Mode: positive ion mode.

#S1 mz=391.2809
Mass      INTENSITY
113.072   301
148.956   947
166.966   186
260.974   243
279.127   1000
Tentative composition C24H39O4+. This scan alone may not settle the call. Much of the strong signal is not assigned to this ion. Observed at 66 s.

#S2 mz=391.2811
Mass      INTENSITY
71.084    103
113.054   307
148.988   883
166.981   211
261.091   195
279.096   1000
Tentative composition C24H39O4+. This scan alone may not settle the call. Much of the strong signal is not assigned to this ion. Observed at 6 s.

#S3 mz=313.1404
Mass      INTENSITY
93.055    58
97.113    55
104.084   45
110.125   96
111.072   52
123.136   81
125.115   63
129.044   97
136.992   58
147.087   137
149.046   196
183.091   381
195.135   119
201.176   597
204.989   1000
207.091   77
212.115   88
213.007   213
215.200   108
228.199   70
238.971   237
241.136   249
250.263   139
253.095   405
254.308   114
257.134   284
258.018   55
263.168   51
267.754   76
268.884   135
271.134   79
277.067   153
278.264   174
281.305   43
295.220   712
Tentative composition C19H21O4+. This scan alone may not settle the call. Much of the strong signal is not assigned to this ion. Observed at 53 s.

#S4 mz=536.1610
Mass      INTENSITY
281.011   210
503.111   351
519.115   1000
Reads as siloxane background ion. This scan alone may not settle the call. Estimated probability 0.93. Observed at 38 s.

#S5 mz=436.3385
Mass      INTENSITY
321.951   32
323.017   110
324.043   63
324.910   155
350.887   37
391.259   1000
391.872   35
Tentative composition C26H46NO4+. This scan alone may not settle the call. Much of the strong signal is not assigned to this ion. Observed at 24 s.

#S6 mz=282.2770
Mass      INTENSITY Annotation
95.085    102       C7H11+
97.065    42        C6H9O+
97.101    168       C7H13+
100.076   70        C5H10NO+
107.085   41        C8H11+
109.101   92        C8H13+
111.080   58        C7H11O+
111.117   105       C8H15+
114.091   120       C6H12NO+
121.101   86        C9H13+
123.117   61        C9H15+
125.096   55        C8H13O+
125.132   36        C9H17+
128.107   102       C7H14NO+
135.117   128       C10H15+
137.132   37        C10H17+
139.111   48        C9H15O+
142.122   67        C8H16NO+
149.132   113       C11H17+
151.148   32        C11H19+
153.127   39        C10H17O+
156.138   56        C9H18NO+
163.148   80
165.164   30        C12H21+
167.143   26        C11H19O+
170.154   47        C10H20NO+
177.163   56
181.158   22        C12H21O+
184.169   34        C11H22NO+ loss of C7H14
191.179   42
198.185   37        C12H24NO+ loss of C6H12
212.200   33        C13H26NO+ loss of C5H10
226.216   34        C14H28NO+ loss of C4H8
247.242   369       C18H31+ loss of H2O + NH3
265.252   337       C18H33O+ loss of NH3
282.279   1000      precursor
Tentatively the lipid FA 18:1 amide (C18H35NO, [M+H]+). Estimated probability 0.53. Observed at 66 s.

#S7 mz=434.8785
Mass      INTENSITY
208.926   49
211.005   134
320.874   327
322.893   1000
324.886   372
Reads as inorganic or metal-containing ion. This scan alone may not settle the call. Estimated probability 0.72. Observed at 47 s.

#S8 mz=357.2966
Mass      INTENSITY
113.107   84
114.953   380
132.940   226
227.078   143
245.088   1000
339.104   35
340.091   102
Ion formula C21H41O4+; adduct and structure open. This scan alone may not settle the call. Much of the strong signal is not assigned to this ion. Observed at 21 s.

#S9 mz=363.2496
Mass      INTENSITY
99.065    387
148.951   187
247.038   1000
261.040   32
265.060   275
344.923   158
Tentative composition C22H35O4+. This scan alone may not settle the call. Much of the strong signal is not assigned to this ion. Observed at 25 s.

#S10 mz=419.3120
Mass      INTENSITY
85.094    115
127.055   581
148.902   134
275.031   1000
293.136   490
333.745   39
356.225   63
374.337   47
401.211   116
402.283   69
Tentative composition C26H43O4+. This scan alone may not settle the call. Much of the strong signal is not assigned to this ion. Observed at 31 s.

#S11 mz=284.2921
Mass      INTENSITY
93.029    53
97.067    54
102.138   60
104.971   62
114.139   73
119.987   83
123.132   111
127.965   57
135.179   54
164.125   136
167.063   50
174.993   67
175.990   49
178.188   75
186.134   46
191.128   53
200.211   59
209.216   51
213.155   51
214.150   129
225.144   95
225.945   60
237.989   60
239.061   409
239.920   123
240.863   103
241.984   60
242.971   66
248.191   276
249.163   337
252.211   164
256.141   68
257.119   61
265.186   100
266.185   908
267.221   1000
Ion formula C18H38NO+; adduct and structure open. This scan alone may not settle the call. Observed at 9 s.

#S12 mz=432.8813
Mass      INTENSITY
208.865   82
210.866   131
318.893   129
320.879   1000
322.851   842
Reads as inorganic or metal-containing ion. This scan alone may not settle the call. Estimated probability 0.72. Observed at 22 s.

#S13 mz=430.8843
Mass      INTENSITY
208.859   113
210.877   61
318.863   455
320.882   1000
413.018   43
Reads as inorganic or metal-containing ion. This scan alone may not settle the call. Estimated probability 0.74. Observed at 20 s.

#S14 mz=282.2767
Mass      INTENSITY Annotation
95.085    52        C7H11+
97.065    18        C6H9O+
97.101    77        C7H13+
100.076   33        C5H10NO+
107.085   12        C8H11+
109.101   44        C8H13+
111.080   27        C7H11O+
111.117   55        C8H15+
114.091   57        C6H12NO+
121.101   39        C9H13+
123.117   34        C9H15+
125.096   25        C8H13O+
125.132   18        C9H17+
128.107   54        C7H14NO+
135.117   63        C10H15+
137.132   19        C10H17+
139.111   27        C9H15O+
142.122   36        C8H16NO+
149.132   57        C11H17+
151.148   17        C11H19+
153.127   18        C10H17O+
156.138   35        C9H18NO+
163.148   42
165.164   16        C12H21+
167.143   14        C11H19O+
170.153   28        C10H20NO+
177.163   31
181.158   11        C12H21O+
184.169   25        C11H22NO+ loss of C7H14
191.179   24
198.185   22        C12H24NO+ loss of C6H12
212.201   19        C13H26NO+ loss of C5H10
226.216   23        C14H28NO+ loss of C4H8
247.241   255       C18H31+ loss of H2O + NH3
265.252   246       C18H33O+ loss of NH3
282.279   1000      precursor
Tentatively the lipid FA 18:1 amide (C18H35NO, [M+H]+). Estimated probability 0.50. Observed at 6 s.

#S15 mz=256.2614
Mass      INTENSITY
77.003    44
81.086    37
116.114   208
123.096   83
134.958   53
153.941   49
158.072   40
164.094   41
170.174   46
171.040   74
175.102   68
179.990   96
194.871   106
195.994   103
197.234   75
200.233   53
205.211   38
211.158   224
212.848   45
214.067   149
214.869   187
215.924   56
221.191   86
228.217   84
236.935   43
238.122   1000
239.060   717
Tentative composition C16H34NO+. This scan alone may not settle the call. Much of the strong signal is not assigned to this ion. Observed at 70 s.

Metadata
Sample origin: Mus musculus
Acquired on: LTQ Orbitrap Velos
Strain: C57BL/6J
Treatment: wild-type West Nile virus
Method: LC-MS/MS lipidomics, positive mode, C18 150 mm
Time: 1 days
Extract: MPLEx chloroform/methanol, lipid phase
Material: brain cortex
Title: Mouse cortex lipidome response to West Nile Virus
